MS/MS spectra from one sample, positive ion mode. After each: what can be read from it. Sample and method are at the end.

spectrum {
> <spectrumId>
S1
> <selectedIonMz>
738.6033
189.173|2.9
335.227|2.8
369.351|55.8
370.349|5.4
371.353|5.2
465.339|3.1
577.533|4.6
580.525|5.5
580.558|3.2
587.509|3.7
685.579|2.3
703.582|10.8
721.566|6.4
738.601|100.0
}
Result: Tentatively CCCCCC(O)C=CC1C(O)CC(=O)C1CC=CCCCC(=O)OC1CCC2(C)C(=CCC3C2CCC2(C)C(C(C)CCCC(C)C)CCC32)C1 or a related isomer (C47H76O5, [M+NH4]+). Class: Steroids and steroid derivatives. A better scan would help confirm this. Estimated probability 0.50. Retention 8.2 min.
Peak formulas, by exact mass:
- 738.601 = C47H80NO5+ (precursor)
- 685.579 = C44H77O5+ loss of C3H3N
- 577.533 = C41H69O+
- 465.339 = C31H45O3+
- 370.349 = C26H44N+
- 369.351 = C27H45+
Chance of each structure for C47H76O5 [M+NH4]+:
- CCCCCC(O)C=CC1C(O)CC(=O)C1CC=CCCCC(=O)OC1CCC2(C)C(=CCC3C2CCC2(C)C(C(C)CCCC(C)C)CCC32)C1 27%
- something else 73%

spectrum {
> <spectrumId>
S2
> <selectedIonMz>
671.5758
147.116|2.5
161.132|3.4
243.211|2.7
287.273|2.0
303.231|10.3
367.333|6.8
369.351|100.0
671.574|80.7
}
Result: Likely the lipid CE 20:5 (C47H74O2, [M+H]+). Estimated probability 0.75. Retention 9.3 min.
Peak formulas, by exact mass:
- 671.574 = C47H75O2+ (precursor)
- 369.351 = C27H45+
- 367.333 = C27H43+
- 303.231 = C20H31O2+

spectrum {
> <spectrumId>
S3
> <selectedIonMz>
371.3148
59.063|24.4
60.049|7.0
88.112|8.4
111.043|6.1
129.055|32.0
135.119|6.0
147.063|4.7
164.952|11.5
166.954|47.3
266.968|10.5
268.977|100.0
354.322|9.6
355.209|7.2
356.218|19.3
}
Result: By mass alone: 129.055 C6H9O3+, 88.112 C5H14N+. No confident formula. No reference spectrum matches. Retention 8.2 min.

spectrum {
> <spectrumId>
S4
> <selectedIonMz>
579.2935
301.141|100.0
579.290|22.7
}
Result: Tentative composition C32H44NaO8+. A better scan would help confirm this. Estimated probability 0.85. Retention 8.4 min.
Peak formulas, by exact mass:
- 579.290 = C32H44NaO8+ (precursor)
- 301.141 = C16H22NaO4+

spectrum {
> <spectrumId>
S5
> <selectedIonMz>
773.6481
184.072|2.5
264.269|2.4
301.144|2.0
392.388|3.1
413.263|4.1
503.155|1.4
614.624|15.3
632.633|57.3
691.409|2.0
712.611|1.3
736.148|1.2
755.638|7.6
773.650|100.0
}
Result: A weak lead: PE-Cer 42:1;O2, C44H89N2O6P, [M+H]+. Estimated probability 0.69. Retention 8.3 min.
Peak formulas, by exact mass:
- 773.650 = C44H90N2O6P+ (precursor)
- 755.638 = C44H88N2O5P+ loss of H2O
- 632.633 = C42H82NO2+
- 614.624 = C42H80NO+
- 392.388 = C26H50NO+
- 264.269 = C18H34N+

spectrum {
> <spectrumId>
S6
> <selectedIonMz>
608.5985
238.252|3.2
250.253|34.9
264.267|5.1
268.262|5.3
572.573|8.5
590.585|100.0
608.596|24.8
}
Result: Tentative composition C39H78NO3+. A better scan would help confirm this. Estimated probability 0.70. Retention 8.3 min.
Peak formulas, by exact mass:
- 608.596 = C39H78NO3+ (precursor)
- 590.585 = C39H76NO2+ loss of H2O
- 572.573 = C39H74NO+ loss of 2 H2O
- 268.262 = C17H34NO+
- 264.267 = C18H34N+
- 250.253 = C17H32N+

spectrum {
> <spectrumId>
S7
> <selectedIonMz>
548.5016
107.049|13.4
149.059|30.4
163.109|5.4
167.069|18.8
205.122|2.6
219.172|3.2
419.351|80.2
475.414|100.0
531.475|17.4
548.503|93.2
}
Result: [M+NH4]+ of C35H62O3; probably Irganox 1076, CCCCCCCCCCCCCCCCCCOC(=O)CCc1cc(C(C)(C)C)c(O)c(C(C)(C)C)c1 or a near isomer. Class: Fatty Acyls. Estimated probability 0.77. Retention 8.3 min.
Peak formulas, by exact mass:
- 548.503 = C35H66NO3+ (precursor)
- 531.475 = C35H63O3+ loss of NH3
- 475.414 = C31H55O3+ loss of C4H11N
- 419.351 = C27H47O3+
- 149.059 = C9H9O2+
- 107.049 = C7H7O+
Chance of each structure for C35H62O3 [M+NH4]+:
- Irganox 1076, CCCCCCCCCCCCCCCCCCOC(=O)CCc1cc(C(C)(C)C)c(O)c(C(C)(C)C)c1 77%
- octadecyl 3-(2,3-ditert-butyl-4-hydroxyphenyl)propanoate, CCCCCCCCCCCCCCCCCCOC(=O)CCc1ccc(O)c(C(C)(C)C)c1C(C)(C)C 3%
- something else 20%

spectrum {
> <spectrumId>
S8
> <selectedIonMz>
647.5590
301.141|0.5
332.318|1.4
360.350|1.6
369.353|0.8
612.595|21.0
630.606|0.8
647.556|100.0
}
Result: Tentative composition C39H76NaO5+. Retention 9.0 min.

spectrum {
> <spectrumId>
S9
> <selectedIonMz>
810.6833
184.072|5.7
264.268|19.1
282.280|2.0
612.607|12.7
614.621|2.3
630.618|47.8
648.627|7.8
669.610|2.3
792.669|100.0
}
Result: A weak lead: HexCer 42:2;O2, C48H91NO8, [M+H]+. Estimated probability 0.55. Retention 8.0 min.
Peak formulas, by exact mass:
- 792.669 = C48H90NO7+ loss of H2O
- 648.627 = C42H82NO3+
- 630.618 = C42H80NO2+
- 612.607 = C42H78NO+
- 264.268 = C18H34N+

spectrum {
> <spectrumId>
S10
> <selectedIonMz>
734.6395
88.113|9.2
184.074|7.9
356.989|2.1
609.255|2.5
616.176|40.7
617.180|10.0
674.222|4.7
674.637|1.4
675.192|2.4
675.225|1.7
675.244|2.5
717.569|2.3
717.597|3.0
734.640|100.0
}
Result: Tentative composition C49H84NO3+. A better scan would help confirm this. Retention 9.1 min.

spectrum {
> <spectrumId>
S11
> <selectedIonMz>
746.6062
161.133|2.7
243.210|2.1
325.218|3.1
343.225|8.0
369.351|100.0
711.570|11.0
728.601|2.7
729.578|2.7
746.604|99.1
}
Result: Likely the lipid CE 22:6;O2 (C49H76O4, [M+NH4]+). Estimated probability 0.82. Retention 8.6 min.
Peak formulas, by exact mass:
- 746.604 = C49H80NO4+ (precursor)
- 711.570 = C49H75O3+ loss of H2O + NH3
- 369.351 = C27H45+
- 343.225 = C22H31O3+

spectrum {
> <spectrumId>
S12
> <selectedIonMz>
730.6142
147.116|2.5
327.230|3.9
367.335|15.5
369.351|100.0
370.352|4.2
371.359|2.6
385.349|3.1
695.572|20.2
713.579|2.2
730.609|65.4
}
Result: Likely the lipid CE 22:6;O (C49H76O3, [M+NH4]+). Estimated probability 0.85. Retention 9.3 min.
Peak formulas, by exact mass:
- 730.609 = C49H80NO3+ (precursor)
- 695.572 = C49H75O2+ loss of H2O + NH3
- 369.351 = C27H45+
- 367.335 = C27H43+

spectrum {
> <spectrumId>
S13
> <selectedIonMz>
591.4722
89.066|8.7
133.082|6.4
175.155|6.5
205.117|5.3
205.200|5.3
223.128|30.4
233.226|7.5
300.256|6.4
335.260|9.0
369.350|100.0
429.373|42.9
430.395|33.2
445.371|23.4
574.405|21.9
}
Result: Ranked ion formulas (unconfirmed): C35H63N2O5+ (74% of fragment height). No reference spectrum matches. Retention 8.1 min.

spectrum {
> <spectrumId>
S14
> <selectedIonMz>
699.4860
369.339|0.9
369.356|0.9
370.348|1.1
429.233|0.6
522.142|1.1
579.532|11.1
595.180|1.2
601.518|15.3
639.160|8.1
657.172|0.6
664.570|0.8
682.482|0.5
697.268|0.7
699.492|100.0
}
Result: Ion C37H73NaO8P+, likely [M+Na]+ of C37H73O8P; structure open. Class: Glycerophospholipids. Estimated probability 0.81. Retention 8.3 min.
Peak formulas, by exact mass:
- 699.492 = C37H73NaO8P+ (precursor)
- 601.518 = C37H70NaO4+ loss of H3PO4
- 579.532 = C35H72NaO4+
- 369.339 = C23H45O3+

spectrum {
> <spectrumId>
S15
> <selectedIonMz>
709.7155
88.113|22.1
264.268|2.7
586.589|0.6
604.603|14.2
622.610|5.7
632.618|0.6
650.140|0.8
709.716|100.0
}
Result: By mass alone: 88.113 C5H14N+. Ranked ion formulas (unconfirmed): C45H93N2O3+ (58% of fragment height). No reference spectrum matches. Retention 8.6 min.

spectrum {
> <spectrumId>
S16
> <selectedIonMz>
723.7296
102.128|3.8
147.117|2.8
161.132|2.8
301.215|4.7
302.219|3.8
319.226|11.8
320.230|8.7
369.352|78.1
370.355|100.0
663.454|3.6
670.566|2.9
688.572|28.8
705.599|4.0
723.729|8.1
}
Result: Ranked ion formulas (unconfirmed): C46H95N2O3+ (64% of fragment height). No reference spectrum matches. Retention 8.6 min.

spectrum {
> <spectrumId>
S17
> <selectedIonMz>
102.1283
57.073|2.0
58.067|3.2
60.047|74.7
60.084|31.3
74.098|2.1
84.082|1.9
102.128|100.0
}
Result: Tentative composition C6H16N+. Retention 8.1 min.

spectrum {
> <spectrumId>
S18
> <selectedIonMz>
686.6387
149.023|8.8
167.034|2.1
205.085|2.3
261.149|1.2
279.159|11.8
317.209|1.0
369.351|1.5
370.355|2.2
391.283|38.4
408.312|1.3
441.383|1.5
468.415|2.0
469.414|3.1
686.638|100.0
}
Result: The ion is C43H85NNaO3+. This ion alone may not settle the call. Retention 9.2 min.

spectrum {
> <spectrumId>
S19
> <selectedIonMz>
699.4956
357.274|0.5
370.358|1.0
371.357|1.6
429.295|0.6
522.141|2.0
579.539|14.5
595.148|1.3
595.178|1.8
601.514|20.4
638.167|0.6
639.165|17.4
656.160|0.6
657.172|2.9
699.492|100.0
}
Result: Ion C37H73NaO8P+, likely [M+Na]+ of C37H73O8P; structure open. Retention 9.1 min.

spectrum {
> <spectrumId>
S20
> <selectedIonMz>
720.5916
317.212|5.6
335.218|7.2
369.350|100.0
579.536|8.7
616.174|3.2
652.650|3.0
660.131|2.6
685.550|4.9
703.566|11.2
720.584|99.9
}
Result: Precursor loses NH3 to 703.566. Ranked ion formulas (unconfirmed): C42H78N3O6+ (79% of fragment height). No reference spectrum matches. Retention 9.1 min.

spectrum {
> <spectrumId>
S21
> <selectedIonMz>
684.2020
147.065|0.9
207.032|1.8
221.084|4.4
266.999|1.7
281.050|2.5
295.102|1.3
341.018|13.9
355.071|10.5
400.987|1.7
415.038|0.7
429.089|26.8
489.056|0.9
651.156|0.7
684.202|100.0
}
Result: Reads as siloxane background ion. Estimated probability 0.95. Retention 8.1 min.

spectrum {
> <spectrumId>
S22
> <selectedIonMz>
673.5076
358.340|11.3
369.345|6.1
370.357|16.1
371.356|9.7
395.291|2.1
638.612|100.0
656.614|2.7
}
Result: Reads as inorganic or metal-containing ion. A better scan would help confirm this. Estimated probability 0.78. Retention 9.3 min.

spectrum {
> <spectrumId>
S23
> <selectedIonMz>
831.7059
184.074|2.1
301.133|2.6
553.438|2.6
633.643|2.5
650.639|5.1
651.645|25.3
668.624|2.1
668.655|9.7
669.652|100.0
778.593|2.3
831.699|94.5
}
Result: Precursor loses C6H10O5 to 669.652, C6H12O6 to 651.645. No confident formula. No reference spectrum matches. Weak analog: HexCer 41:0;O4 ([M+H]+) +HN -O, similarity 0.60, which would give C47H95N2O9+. Retention 8.2 min.

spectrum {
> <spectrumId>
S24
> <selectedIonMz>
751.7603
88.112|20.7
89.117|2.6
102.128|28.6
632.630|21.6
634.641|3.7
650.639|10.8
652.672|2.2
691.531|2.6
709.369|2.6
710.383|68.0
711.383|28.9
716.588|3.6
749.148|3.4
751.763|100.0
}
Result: By mass alone: 102.128 C6H16N+, 88.112 C5H14N+. No confident formula. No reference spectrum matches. Retention 9.0 min.

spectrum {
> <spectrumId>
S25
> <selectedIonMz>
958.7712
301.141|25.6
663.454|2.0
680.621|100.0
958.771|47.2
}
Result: Tentative composition C56H105NNaO9+. This ion alone may not settle the call. Estimated probability 0.62. Retention 9.4 min.

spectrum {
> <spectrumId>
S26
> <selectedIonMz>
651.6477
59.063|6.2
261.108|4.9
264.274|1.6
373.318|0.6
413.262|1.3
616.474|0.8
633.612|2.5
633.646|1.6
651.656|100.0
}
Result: Tentative composition C42H84NO3+. The selected precursor is its M+1 isotope peak. Retention 8.3 min.

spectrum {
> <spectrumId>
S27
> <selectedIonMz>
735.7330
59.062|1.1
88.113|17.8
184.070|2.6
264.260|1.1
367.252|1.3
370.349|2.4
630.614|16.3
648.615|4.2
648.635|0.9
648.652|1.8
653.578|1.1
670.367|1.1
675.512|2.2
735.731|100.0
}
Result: By mass alone: 88.113 C5H14N+. Ranked ion formulas (unconfirmed): C47H95N2O3+ (37% of fragment height). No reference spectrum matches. Retention 8.6 min.

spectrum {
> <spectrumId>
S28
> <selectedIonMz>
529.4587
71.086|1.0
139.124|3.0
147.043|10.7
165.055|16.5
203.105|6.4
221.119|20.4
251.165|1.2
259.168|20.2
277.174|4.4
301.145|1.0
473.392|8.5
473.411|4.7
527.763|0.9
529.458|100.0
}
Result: Tentatively CCCCCCCCCCCCCCCCCCOC(=O)C=Cc1cc(C(C)(C)C)c(O)c(C(C)(C)C)c1 or a related isomer (C35H60O3, [M+H]+). Estimated probability 0.67. Retention 8.5 min.
Peak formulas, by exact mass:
- 529.458 = C35H61O3+ (precursor)
- 259.168 = C17H23O2+
- 251.165 = C15H23O3+
- 221.119 = C13H17O3+
- 165.055 = C9H9O3+
- 147.043 = C9H7O2+
- 71.086 = C5H11+
Chance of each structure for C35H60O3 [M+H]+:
- CCCCCCCCCCCCCCCCCCOC(=O)C=Cc1cc(C(C)(C)C)c(O)c(C(C)(C)C)c1 67%
- something else 33%

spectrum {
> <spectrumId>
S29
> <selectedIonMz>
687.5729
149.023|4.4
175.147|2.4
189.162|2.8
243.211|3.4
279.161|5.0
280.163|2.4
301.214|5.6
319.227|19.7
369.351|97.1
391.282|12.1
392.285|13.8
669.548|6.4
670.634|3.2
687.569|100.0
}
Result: Ion C47H75O3+, likely [M+H]+ of C47H74O3; structure open. Estimated probability 0.90. Retention 8.6 min.
Peak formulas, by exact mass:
- 687.569 = C47H75O3+ (precursor)
- 369.351 = C27H45+
- 319.227 = C20H31O3+
- 301.214 = C20H29O2+
- 149.023 = C8H5O3+

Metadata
Source: Mus musculus
Study design: Male C57BL6 mice were fed control or high-fat diet, some given streptozotocin, and some switched back from high-fat to control chow (diet reversal). Plasma, sciatic nerve and dorsal root ganglia were collected at 16 or 24 weeks of age to study effects on neuropathy by lipidomics.
Material: plasma
Strain: C57BL/6
Treatment: high-fat diet plus streptozotocin
Time: 16 weeks of age
Project: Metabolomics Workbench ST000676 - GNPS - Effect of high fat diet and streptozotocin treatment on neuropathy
